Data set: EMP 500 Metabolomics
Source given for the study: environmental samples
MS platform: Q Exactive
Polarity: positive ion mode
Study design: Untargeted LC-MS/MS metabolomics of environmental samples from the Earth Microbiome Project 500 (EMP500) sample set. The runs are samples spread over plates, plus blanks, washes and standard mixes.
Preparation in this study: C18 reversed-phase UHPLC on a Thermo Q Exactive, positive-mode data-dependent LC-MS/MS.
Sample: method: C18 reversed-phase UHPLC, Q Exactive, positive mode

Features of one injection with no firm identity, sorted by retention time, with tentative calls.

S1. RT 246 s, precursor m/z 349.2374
strong (>30%): 331.265 349.239 [C21H33O4+ (precursor)]
medium (5-30%): 57.070 [C4H9+] 67.055 [C5H7+] 80.948 81.070 [C6H9+] 85.065 [C5H9O+] 95.086 [C7H11+] 97.065 [C6H9O+] 119.086 [C9H11+] 121.102 [C9H13+] 145.102 [C11H13+] 147.118 [C11H15+] 149.097 [C10H13O+] 163.112 [C11H15O+] 165.128 [C11H17O+] 303.269 331.227 [C21H31O3+ loss of H2O]
Annotation: Ion C21H33O4+, likely [M+H]+ of C21H32O4; structure open.
Structure candidates, most likely first: Alfadolone, CC12CC(=O)C3C(CCC4CC(O)CCC43C)C1CCC2C(=O)CO as [M+H]+ 0.43; Protomycinolide IV, CCC1OC(=O)C=CC(C)C(O)C(C)CC(C)C(=O)C=CC=CC1C as [M+H]+ 0.08; CCCCC(=O)C1=C(O)C(O)(C(=O)CCC(C)C)C(CCC(C)C)C1=O as [M+H-H2O]+ 0.04; other 0.45

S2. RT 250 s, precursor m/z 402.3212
strong (>30%): 123.117 [C9H15+] 169.122 [C10H17O2+]
medium (5-30%): 81.070 [C6H9+] 89.060 151.112 [C10H15O+] 171.138 [C10H19O2+]
weak (<5%): 67.055 69.070 73.029 97.101 109.101 [C8H13+] 153.127
Annotation: Best ion formula, uncertain: C22H44NO5+.

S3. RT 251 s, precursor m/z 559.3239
strong (>30%): 57.070 [C4H9+] 71.086 [C5H11+] 75.044 [C3H7O2+] 85.101 [C6H13+] 98.984 [H4O4P+] 261.037 [C6H14O9P+]
medium (5-30%): 57.034 [C3H5O+] 81.034 [C5H5O+] 97.101 [C7H13+] 99.044 [C5H7O2+] 99.117 [C7H15+] 109.028 [C6H5O2+] 127.039 [C6H7O3+] 155.010 [C3H8O5P+] 173.021 [C3H10O6P+] 299.294 [C19H39O2+] 397.271 [C19H42O6P+] 447.345
Annotation: Tentatively the lipid LPI O-16:0 (C25H51O11P, [M+H]+).

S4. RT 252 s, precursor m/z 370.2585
strong (>30%): 87.044 [C4H7O2+] 89.060 133.086 165.128 [C11H17O+] 209.117 [C12H17O3+] 237.112 269.138 [C14H21O5+] 289.215 [C19H29O2+ loss of CH7NO3] 307.226 [C19H31O3+ loss of CH5NO2] 325.201 [C18H29O5+ loss of C2H7N]
medium (5-30%): 73.029 [C3H5O2+] 81.070 [C6H9+] 99.081 [C6H11O+] 109.101 [C8H13+] 121.101 [C9H13+] 177.112 238.115 293.174 [C17H25O4+ loss of C3H11NO]
Annotation: Best ion formula, uncertain: C20H36NO5+.

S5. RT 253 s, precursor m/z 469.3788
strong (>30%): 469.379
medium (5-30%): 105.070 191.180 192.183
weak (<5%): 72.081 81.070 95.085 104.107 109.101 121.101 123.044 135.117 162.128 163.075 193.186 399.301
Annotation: Low-mass fragments fit 162.128 C11H16N+, 135.117 C10H15+, 123.044 C7H7O2+, 121.101 C9H13+, 109.101 C8H13+, 105.070 C8H9+, 104.107 C5H14NO+, 95.085 C7H11+, 81.070 C6H9+, 72.081 C4H10N+. Commonly read as 104.107 (choline), though other structures fit.

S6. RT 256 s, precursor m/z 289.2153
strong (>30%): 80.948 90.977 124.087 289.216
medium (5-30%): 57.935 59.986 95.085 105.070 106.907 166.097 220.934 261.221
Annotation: The ion is C19H29O2+. A better scan would help confirm this.

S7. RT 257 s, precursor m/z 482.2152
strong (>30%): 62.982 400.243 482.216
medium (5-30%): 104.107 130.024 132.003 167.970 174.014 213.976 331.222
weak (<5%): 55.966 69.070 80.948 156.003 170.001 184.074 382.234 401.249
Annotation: Low-mass fragments fit 104.107 C5H14NO+, 69.070 C5H9+. Commonly read as 104.107 (choline), though other structures fit.

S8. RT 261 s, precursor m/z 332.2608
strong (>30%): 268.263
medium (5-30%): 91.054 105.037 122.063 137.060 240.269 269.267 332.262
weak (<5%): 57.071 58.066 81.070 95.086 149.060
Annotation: Low-mass fragments fit 91.054 C7H7+. Formula candidates: C18H38NO2S+ (score 0.16, explains 92%).
